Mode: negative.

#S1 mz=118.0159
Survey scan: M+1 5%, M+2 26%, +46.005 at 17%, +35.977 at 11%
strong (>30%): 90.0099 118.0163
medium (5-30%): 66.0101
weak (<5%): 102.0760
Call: Likely formula C4HN5 ([M-H]-, ion C4N5-). Retention time: 9.9 min. Collision energy 40.

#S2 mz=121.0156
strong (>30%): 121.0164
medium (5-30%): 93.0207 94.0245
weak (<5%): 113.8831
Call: Ion formula probably C4HN4O-. Retention time: 9.9 min. Collision energy 40.

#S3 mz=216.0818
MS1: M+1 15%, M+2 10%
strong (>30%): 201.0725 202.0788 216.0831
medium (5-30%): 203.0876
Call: Ion formula probably C16H10N-. A better scan would help confirm this. Retention time: 9.9 min. Collision energy 40.

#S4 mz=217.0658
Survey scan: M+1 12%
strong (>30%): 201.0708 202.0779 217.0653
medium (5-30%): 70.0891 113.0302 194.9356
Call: Ion formula probably C16H9O-. Retention time: 9.9 min. Collision energy 40.

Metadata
Mass spectrometer: Thermo Orbitrap Exploris 120
Sample: method: QC scan range m/z 70-1050; run type: pooled QC; chromatography: HILIC; Atlantis Premier BEH Z-HILIC Column (2.1 × 100 mm, 1.7 μm); material: Colon
Project: Untargeted metabolomics of the colon tissues from TIGARf/f mice and TIGARf/fVil1-Cre mice
